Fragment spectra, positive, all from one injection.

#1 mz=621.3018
{(361.271, 100); (269.229, 9) "C20H29+"; (203.182, 7) "C15H23+"; (287.236, 4); (129.056, 3); (335.068, 3); (119.083, 3); (93.073, 2)}
Interpretation: Probably LPI 20:4, C29H49O12P, as [M+H]+. (p = 0.84). tR 220 s.

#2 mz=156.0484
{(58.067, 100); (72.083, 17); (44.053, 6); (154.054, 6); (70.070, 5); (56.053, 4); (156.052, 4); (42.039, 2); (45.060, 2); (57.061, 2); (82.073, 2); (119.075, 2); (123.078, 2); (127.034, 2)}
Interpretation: Low-mass fragments fit 58.067 C3H8N+. Ranked ion formulas (unconfirmed): C7H10NOS+ (39% of fragment height). tR 220 s.

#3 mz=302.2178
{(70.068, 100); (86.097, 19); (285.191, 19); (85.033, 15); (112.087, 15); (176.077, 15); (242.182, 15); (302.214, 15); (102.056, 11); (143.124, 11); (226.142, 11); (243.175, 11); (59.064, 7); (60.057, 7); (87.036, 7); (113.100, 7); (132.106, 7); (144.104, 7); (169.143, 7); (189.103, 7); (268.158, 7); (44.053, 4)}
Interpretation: The ion is C13H28N5O3+. This scan alone may not settle the call. Some main peaks are unassigned, so the spectrum may be mixed. tR 219 s.

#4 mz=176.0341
{(102.057, 100) "C4H8NO2+"; (72.084, 74); (118.090, 31); (56.053, 12); (70.065, 12) "C4H8N+"; (74.061, 12) "C3H8NO+"; (84.044, 12); (104.054, 12); (133.038, 12); (42.039, 6); (46.069, 6); (58.071, 6); (59.061, 6); (71.052, 6); (87.035, 6); (100.078, 6); (159.068, 6); (44.051, 5) "C2H6N+"; (47.011, 5); (55.062, 5); (57.072, 5); (61.012, 5) "C2H5S+"}
Interpretation: [M+Na]+ of C4H11NO3S; best candidate, uncertain: 2-(Dimethylamino)ethanesulfonic acid, CN(C)CCS(=O)(=O)O. Another ion of the same compound would help confirm this. (p = 0.70). tR 220 s.

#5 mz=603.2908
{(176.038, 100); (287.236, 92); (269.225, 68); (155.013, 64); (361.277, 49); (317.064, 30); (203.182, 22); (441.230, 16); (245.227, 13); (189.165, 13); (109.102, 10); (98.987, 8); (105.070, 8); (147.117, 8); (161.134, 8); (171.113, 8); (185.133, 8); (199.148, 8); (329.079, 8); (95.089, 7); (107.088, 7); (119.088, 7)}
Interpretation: Tentative composition C29H48O11P+. tR 221 s.

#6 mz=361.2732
{(67.057, 100); (91.056, 80) "C7H7+"; (81.072, 71) "C6H9+"; (93.072, 68) "C7H9+"; (79.056, 60) "C6H7+"; (95.086, 52) "C7H11+"; (119.086, 47) "C9H11+"; (105.071, 45) "C8H9+"; (69.071, 41) "C5H9+"; (133.104, 31); (121.103, 29) "C9H13+"; (107.088, 27) "C8H11+"; (176.040, 25); (55.056, 25); (129.056, 24) "C6H9O3+"; (131.087, 22) "C10H11+"; (57.037, 21); (117.069, 15); (77.040, 14) "C6H5+"; (157.100, 14); (109.101, 14) "C8H13+"; (145.102, 13) "C11H13+"}
Interpretation: The ion is C23H37O3+. Possibly formed in the source. (p = 1.00). tR 221 s.

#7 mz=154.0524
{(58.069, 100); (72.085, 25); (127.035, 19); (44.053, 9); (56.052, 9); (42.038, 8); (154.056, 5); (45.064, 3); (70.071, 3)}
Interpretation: Tentative composition C4H12NO3S+. The call may need more than this one scan. Some main peaks are unassigned, so the spectrum may be mixed. tR 219 s.

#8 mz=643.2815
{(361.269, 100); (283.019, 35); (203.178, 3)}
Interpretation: Probably LPI 20:4, C29H49O12P, as [M+Na]+. Another ion of the same compound would help confirm this. (p = 0.80). tR 220 s.

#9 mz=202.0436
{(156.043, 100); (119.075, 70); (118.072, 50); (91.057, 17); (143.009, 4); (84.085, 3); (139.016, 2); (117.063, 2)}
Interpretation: The ion is C9H11ClNO2+. The selected precursor is its M+2 isotope peak. tR 222 s.

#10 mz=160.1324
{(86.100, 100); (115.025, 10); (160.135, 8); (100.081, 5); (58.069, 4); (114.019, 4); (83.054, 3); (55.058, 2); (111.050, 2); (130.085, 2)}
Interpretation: Tentative composition C8H18NO2+. This scan alone may not settle the call. Some main peaks are unassigned, so the spectrum may be mixed. tR 218 s.

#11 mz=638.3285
{(361.274, 100) "C23H37O3+"; (269.225, 3); (203.180, 2)}
Interpretation: Tentatively the lipid LPI 20:4 (C29H49O12P, [M+NH4]+). (p = 0.54). tR 220 s.

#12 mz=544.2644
{(359.257, 100) "C23H35O3+"; (88.042, 54); (372.246, 28); (345.042, 25) "C13H14O9P+"; (106.052, 20) "C3H8NO3+"; (173.023, 14) "C3H10O6P+"; (267.211, 13); (95.088, 12) "C7H11+"; (184.075, 12); (201.168, 9); (260.049, 9); (285.222, 9) "C20H29O+"; (60.049, 7); (81.073, 7); (91.059, 7); (107.086, 7) "C8H11+"; (119.091, 7); (133.103, 7) "C10H13+"; (135.117, 7) "C10H15+"; (145.101, 7); (147.115, 7); (149.096, 7)}
Interpretation: Probably LPS 20:5, C26H42NO9P, as [M+H]+. (p = 0.86). tR 223 s.

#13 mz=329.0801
{(176.036, 100) "C4H11NNaO3S+"; (127.099, 45); (114.091, 10) "C6H12NO+"; (170.153, 6); (85.079, 4); (110.075, 4); (98.987, 3); (198.150, 3); (72.082, 2)}
Interpretation: [2M+Na]+ of C4H11NO3S; best candidate, uncertain: 2-(Dimethylamino)ethanesulfonic acid, CN(C)CCS(=O)(=O)O. Another ion of the same compound would help confirm this. (p = 0.70). tR 221 s.

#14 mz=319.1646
{(85.030, 100) "C4H5O2+"; (130.067, 81) "C9H8N+"; (176.071, 20) "C10H10NO2+"; (319.162, 14); (60.082, 10) "C3H10N+"; (144.102, 6) "C7H14NO2+"; (86.100, 5); (132.104, 5) "C6H14NO2+"; (59.064, 4); (260.092, 4); (143.120, 2)}
Interpretation: [M+H]+ of C17H22N2O4; best candidate, uncertain: C[N+](C)(C)CC(CC(=O)[O-])OC(=O)Cc1c[nH]c2ccccc12. (p = 0.61). tR 217 s.
Possible structures for C17H22N2O4 [M+H]+ (probability): C[N+](C)(C)CC(CC(=O)[O-])OC(=O)Cc1c[nH]c2ccccc12 61%; something else 39%

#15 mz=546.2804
{(361.271, 100); (203.184, 8); (119.089, 6); (133.104, 6); (157.104, 6) "C12H13+"; (260.056, 6); (67.059, 4); (69.071, 4) "C5H9+"; (79.055, 4) "C6H7+"; (91.056, 4) "C7H7+"; (93.072, 4) "C7H9+"; (95.091, 4); (97.067, 4) "C6H9O+"; (107.086, 4) "C8H11+"; (135.119, 4) "C10H15+"; (173.023, 4) "C3H10O6P+"; (184.074, 4) "C5H15NO4P+"; (185.135, 4) "C14H17+"; (269.236, 4); (374.271, 4) "C23H36NO3+"; (81.077, 2); (85.062, 2)}
Interpretation: Tentative composition C26H45NO9P+. (p = 0.81). tR 219 s.

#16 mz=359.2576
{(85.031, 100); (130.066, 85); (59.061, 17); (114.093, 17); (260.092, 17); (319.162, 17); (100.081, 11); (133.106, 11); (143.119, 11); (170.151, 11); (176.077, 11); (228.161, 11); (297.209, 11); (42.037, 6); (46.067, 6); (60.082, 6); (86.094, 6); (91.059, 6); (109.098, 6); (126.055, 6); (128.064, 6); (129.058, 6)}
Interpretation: The ion is C23H35O3+. This scan alone may not settle the call. Some main peaks are unassigned, so the spectrum may be mixed. tR 217 s.

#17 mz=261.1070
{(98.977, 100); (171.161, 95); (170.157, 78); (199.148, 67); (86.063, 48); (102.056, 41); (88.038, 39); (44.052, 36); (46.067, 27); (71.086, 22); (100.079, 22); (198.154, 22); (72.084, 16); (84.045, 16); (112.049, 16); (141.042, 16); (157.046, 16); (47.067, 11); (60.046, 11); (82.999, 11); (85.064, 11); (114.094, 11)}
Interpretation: Low-mass fragments fit 102.056 C4H8NO2+, 84.045 C4H6NO+, 71.086 C5H11+. Often a marker: 84.045 (glutamate or glutamine fragment); isomers are possible. tR 219 s.

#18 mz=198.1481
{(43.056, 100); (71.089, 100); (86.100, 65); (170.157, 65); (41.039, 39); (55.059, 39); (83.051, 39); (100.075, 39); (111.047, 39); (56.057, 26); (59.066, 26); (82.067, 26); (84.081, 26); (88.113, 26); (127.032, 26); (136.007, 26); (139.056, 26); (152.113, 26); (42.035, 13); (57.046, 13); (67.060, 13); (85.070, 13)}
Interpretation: Tentative composition C11H20NO2+. Some main peaks are unassigned, so the spectrum may be mixed. tR 218 s.

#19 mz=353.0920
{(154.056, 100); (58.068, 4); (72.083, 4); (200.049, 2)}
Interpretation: Ranked ion formulas (unconfirmed): C13H22ClN2O5S+ (88% of fragment height). tR 221 s.

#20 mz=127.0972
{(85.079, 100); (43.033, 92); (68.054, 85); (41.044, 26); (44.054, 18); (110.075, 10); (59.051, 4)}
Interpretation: The ion is C5H11N4+. This scan alone may not settle the call. Some main peaks are unassigned, so the spectrum may be mixed. tR 221 s.

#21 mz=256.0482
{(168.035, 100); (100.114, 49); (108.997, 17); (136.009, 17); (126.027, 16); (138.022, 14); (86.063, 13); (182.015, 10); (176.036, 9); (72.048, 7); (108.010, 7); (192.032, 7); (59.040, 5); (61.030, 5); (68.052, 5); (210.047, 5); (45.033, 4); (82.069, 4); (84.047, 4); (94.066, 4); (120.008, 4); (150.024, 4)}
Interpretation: Reads as calcium adduct ion (CaC9H14NO5+). (p = 0.58). tR 217 s.

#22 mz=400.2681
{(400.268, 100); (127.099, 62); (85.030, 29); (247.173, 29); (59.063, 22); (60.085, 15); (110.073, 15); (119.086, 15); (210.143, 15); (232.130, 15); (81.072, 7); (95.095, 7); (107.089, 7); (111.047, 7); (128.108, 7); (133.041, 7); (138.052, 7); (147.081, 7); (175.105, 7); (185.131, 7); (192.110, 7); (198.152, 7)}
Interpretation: Low-mass fragments fit 85.030 C4H5O2+, 81.072 C6H9+. tR 220 s.

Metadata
Organism or sample type: Haliotis discus hannai
Mass spectrometer: ABI Sciex 5600 TripleTOF
Treatment: 31 °C acute heat for 3 hours
Acclimation: 30 °C for 62 days
Method: positive ion mode, HILIC
Material: hepatopancreas
Sample metadata: heat exposure: group H exposure to 31°C for 3hours; chromatography: HILIC; Acquity UPLC BEH Amide (100 x 2.1mm, 1.7µm)
Data set: Metabolomics Adaptation of Juvenile Pacific Abalone Haliotis discus hannai to Heat Stress
